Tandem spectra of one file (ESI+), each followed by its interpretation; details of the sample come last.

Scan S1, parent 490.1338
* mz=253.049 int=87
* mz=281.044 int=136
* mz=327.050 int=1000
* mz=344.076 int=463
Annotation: Likely formula C23H23NO11 ([M+H]+, ion C23H24NO11+). Energy setting: 27.5.
Assigned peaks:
  253.049: C15H9O4+
  281.044: C16H9O5+
  327.050: C17H11O7+
  344.076: C17H14NO7+

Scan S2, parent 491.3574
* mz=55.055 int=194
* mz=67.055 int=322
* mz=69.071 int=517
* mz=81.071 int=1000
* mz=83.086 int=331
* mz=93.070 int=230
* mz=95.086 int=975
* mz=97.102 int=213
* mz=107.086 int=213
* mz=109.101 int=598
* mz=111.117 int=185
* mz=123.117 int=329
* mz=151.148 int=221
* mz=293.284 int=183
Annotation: Small ions: 151.148 C11H19+, 123.117 C9H15+, 111.117 C8H15+, 109.101 C8H13+, 107.086 C8H11+, 97.102 C7H13+, 95.086 C7H11+, 93.070 C7H9+, 83.086 C6H11+. Energy setting: 27.5.

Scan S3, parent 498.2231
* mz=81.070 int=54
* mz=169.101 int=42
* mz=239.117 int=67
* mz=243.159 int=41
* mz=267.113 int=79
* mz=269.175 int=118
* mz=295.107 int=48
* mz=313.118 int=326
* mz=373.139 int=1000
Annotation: Tentative formulas, best first: C26H32N3O7+ (score 0.50, explains 90%). The first would be C26H31N3O7 as [M+H]+. Under C26H32N3O7+: peaks explained: 373.139 C19H21N2O6+, 313.118 C17H17N2O4+, 295.107 C17H15N2O3+, 269.175 C15H25O4+, 267.113 C16H15N2O2+, 243.159 C13H23O4+, 239.117 C15H15N2O+, 169.101 C13H13+, 81.070 C6H9+. Energy setting: 27.5.

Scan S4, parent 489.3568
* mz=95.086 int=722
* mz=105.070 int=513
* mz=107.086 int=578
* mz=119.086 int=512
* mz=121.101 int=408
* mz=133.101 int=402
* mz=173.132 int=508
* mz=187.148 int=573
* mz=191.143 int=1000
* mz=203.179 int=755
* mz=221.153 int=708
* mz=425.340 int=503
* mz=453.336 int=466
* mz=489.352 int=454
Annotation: Tentatively bayogenin, CC1(C)CCC2(C(=O)O)CCC3(C)C(=CCC4C5(C)CC(O)C(O)C(C)(CO)C5CCC43C)C2C1 or a related isomer (C30H48O5, [M+H]+). Energy setting: 27.5.
Possible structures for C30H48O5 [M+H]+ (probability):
  bayogenin, CC1(C)CCC2(C(=O)O)CCC3(C)C(=CCC4C5(C)CC(O)C(O)C(C)(CO)C5CCC43C)C2C1 0.33
  Asiatic Acid, CC1CCC2(C(=O)O)CCC3(C)C(=CCC4C5(C)CC(O)C(O)C(C)(CO)C5CCC43C)C2C1C 0.21
  CC1CCC2(C(=O)O)CCC3(C)C(=CCC4C5(CO)CC(O)C(O)C(C)(C)C5CCC43C)C2C1C 0.03
  none of these 0.43
Assigned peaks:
  95.086: C7H11+
  105.070: C8H9+
  107.086: C8H11+
  119.086: C9H11+
  121.101: C9H13+
  133.101: C10H13+
  173.132: C13H17+
  187.148: C14H19+
  191.143: C13H19O+
  203.179: C15H23+
  221.153: C14H21O2+
  453.336: C30H45O3+ (loss of 2 H2O)
  489.352: C30H49O5+ precursor

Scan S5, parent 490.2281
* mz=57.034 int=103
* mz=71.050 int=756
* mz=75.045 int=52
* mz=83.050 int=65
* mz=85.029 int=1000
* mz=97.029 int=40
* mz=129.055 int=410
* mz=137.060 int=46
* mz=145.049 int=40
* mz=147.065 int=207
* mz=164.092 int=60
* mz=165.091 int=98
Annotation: Tentatively Eugenol rutinoside, C=CCc1ccc(OC2OC(COC3OC(C)C(O)C(O)C3O)C(O)C(O)C2O)c(OC)c1 or a related isomer (C22H32O11, [M+NH4]+). Energy setting: 27.5.
Possible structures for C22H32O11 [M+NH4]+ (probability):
  Eugenol rutinoside, C=CCc1ccc(OC2OC(COC3OC(C)C(O)C(O)C3O)C(O)C(O)C2O)c(OC)c1 0.35
  none of these 0.65
Assigned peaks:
  57.034: C3H5O+
  71.050: C4H7O+
  75.045: C3H7O2+
  83.050: C5H7O+
  85.029: C4H5O2+
  97.029: C5H5O2+
  129.055: C6H9O3+
  137.060: C8H9O2+
  145.049: C6H9O4+
  147.065: C6H11O4+
  164.092: C6H14NO4+
  165.091: C10H13O2+

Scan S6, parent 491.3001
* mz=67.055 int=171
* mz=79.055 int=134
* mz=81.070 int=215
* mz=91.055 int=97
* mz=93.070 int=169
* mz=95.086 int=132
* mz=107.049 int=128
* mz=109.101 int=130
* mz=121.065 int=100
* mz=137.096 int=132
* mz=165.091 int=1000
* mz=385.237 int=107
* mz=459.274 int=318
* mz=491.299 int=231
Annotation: Ion formula probably C28H43O7+. Energy setting: 27.5.
Assigned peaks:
  67.055: C5H7+
  79.055: C6H7+
  81.070: C6H9+
  91.055: C7H7+
  93.070: C7H9+
  95.086: C7H11+
  107.049: C7H7O+
  109.101: C8H13+
  121.065: C8H9O+
  137.096: C9H13O+
  165.091: C10H13O2+
  385.237: C24H33O4+
  459.274: C27H39O6+ (loss of CH4O)
  491.299: C28H43O7+ precursor

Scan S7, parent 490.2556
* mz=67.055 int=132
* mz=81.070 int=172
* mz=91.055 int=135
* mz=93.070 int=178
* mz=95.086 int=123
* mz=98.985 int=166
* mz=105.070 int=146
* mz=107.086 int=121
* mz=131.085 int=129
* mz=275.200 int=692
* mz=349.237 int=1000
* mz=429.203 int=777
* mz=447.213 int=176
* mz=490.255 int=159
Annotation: Ion formula probably C23H41NO8P+. Likely class: Glycerophospholipids. Energy setting: 27.5.
Assigned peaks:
  67.055: C5H7+
  81.070: C6H9+
  91.055: C7H7+
  93.070: C7H9+
  95.086: C7H11+
  98.985: H4O4P+
  105.070: C8H9+
  107.086: C8H11+
  131.085: C10H11+
  275.200: C18H27O2+
  349.237: C21H33O4+
  429.203: C21H34O7P+ (loss of C2H7NO)
  447.213: C21H36O8P+ (loss of C2H5N)
  490.255: C23H41NO8P+ precursor

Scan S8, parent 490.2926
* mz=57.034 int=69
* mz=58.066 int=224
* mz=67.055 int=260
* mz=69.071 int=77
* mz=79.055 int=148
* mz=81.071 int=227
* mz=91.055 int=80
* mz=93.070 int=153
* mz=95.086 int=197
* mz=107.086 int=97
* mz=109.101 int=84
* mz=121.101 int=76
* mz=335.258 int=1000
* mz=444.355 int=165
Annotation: Likely formula C24H44NO7P ([M+H]+, ion C24H45NO7P+). Likely class: Glycerophospholipids. Energy setting: 27.5.
Possible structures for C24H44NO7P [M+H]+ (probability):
  CCC=CCC=CCC=CCCCCCCCC(=O)OCC(O)COP(=O)(O)OCCNC (in silico) 0.11
  CCC=CCC=CCC=CCCCCCCCC(=O)OC(CO)COP(=O)(O)OCCNC (in silico) 0.05
  none of these 0.84
Assigned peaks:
  57.034: C3H5O+
  58.066: C3H8N+
  67.055: C5H7+
  69.071: C5H9+
  79.055: C6H7+
  81.071: C6H9+
  91.055: C7H7+
  93.070: C7H9+
  95.086: C7H11+
  107.086: C8H11+
  109.101: C8H13+
  121.101: C9H13+
  335.258: C21H35O3+

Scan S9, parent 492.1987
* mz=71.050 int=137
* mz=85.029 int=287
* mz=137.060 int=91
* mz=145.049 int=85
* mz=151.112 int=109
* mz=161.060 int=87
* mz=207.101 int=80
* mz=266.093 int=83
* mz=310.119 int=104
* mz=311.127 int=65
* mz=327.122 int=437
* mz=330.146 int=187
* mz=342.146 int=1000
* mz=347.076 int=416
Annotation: Tentative formulas, best first: C21H35NO10P+ (score 0.36, explains 95%); C26H31NNaO7+ (score 0.19, explains 95%). Mass differences fit C6H10O5 to 330.146. Small ions: 151.112 C10H15O+, 85.029 C4H5O2+. Energy setting: 27.5.

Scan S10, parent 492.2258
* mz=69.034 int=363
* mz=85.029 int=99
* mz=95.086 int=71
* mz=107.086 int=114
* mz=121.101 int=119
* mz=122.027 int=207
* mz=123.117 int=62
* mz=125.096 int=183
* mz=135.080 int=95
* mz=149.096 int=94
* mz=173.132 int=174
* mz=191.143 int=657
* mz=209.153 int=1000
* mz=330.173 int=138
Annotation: Likely formula C22H37NO9S ([M+H]+, ion C22H38NO9S+). Energy setting: 27.5.
Assigned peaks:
  69.034: C4H5O+
  85.029: C4H5O2+
  95.086: C7H11+
  107.086: C8H11+
  121.101: C9H13+
  122.027: C3H8NO2S+
  123.117: C9H15+
  125.096: C8H13O+
  135.080: C9H11O+
  149.096: C10H13O+
  173.132: C13H17+
  191.143: C13H19O+
  209.153: C13H21O2+
  330.173: C16H28NO4S+

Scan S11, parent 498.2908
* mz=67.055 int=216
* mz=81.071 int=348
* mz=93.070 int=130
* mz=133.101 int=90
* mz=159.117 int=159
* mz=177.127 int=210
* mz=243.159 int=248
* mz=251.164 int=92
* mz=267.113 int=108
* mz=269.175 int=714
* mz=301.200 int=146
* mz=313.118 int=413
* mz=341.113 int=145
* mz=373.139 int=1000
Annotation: Likely formula C22H40O11 ([M+NH4]+, ion C22H44NO11+). Energy setting: 27.5.
Assigned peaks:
  67.055: C5H7+
  81.071: C6H9+
  93.070: C7H9+
  133.101: C10H13+
  159.117: C12H15+
  177.127: C12H17O+
  243.159: C13H23O4+
  251.164: C15H23O3+
  269.175: C15H25O4+
  301.200: C16H29O5+

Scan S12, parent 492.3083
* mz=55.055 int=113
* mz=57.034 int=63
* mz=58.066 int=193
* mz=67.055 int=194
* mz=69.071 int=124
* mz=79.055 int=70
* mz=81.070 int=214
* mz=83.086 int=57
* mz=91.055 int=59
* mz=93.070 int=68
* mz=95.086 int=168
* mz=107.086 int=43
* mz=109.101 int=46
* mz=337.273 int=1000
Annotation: Likely formula C24H46NO7P ([M+H]+, ion C24H47NO7P+). Likely class: Glycerophospholipids. Energy setting: 27.5.
Possible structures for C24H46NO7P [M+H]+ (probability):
  CCCCCC=CCC=CCCCCCCCC(=O)OC(CO)COP(=O)(O)OCCNC (in silico) 0.09
  CCCCCC=CCC=CCCCCCCCC(=O)OCC(O)COP(=O)(O)OCCNC (in silico) 0.06
  none of these 0.85
Assigned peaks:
  55.055: C4H7+
  57.034: C3H5O+
  58.066: C3H8N+
  67.055: C5H7+
  69.071: C5H9+
  79.055: C6H7+
  81.070: C6H9+
  83.086: C6H11+
  91.055: C7H7+
  93.070: C7H9+
  95.086: C7H11+
  107.086: C8H11+
  109.101: C8H13+
  337.273: C21H37O3+

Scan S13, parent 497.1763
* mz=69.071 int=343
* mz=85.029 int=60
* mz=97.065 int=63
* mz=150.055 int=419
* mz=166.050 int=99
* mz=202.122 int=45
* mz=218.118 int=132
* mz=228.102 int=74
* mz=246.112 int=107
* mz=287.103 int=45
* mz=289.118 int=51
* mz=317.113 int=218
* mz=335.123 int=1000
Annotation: Likely formula C22H28N2O11 ([M+H]+, ion C22H29N2O11+). Energy setting: 27.5.
Assigned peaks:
  69.071: C5H9+
  85.029: C4H5O2+
  97.065: C6H9O+
  150.055: C8H8NO2+
  166.050: C8H8NO3+
  202.122: C13H16NO+
  218.118: C13H16NO2+
  228.102: C14H14NO2+
  246.112: C14H16NO3+
  287.103: C15H15N2O4+
  289.118: C15H17N2O4+
  317.113: C16H17N2O5+
  335.123: C16H19N2O6+

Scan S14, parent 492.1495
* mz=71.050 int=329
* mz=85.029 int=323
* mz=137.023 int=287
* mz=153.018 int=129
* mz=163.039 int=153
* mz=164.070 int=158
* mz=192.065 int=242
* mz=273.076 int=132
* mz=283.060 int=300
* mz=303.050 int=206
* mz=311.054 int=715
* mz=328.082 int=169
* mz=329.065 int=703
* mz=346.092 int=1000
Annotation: Likely formula C23H25NO11 ([M+H]+, ion C23H26NO11+). Energy setting: 27.5.
Assigned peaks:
  71.050: C4H7O+
  85.029: C4H5O2+
  137.023: C7H5O3+
  153.018: C7H5O4+
  163.039: C9H7O3+
  164.070: C9H10NO2+
  192.065: C10H10NO3+
  273.076: C15H13O5+
  283.060: C16H11O5+
  303.050: C15H11O7+
  311.054: C17H11O6+
  328.082: C17H14NO6+
  329.065: C17H13O7+
  346.092: C17H16NO7+

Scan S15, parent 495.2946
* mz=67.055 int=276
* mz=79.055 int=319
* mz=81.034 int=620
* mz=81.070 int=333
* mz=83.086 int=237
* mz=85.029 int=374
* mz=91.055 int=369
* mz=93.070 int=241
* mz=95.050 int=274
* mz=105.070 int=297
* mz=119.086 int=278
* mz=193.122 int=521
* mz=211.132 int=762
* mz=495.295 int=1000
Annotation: Ion formula probably C27H43O8+. Energy setting: 27.5.
Assigned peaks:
  67.055: C5H7+
  79.055: C6H7+
  81.034: C5H5O+
  81.070: C6H9+
  83.086: C6H11+
  85.029: C4H5O2+
  91.055: C7H7+
  93.070: C7H9+
  95.050: C6H7O+
  105.070: C8H9+
  119.086: C9H11+
  193.122: C12H17O2+
  211.132: C12H19O3+
  495.295: C27H43O8+ precursor
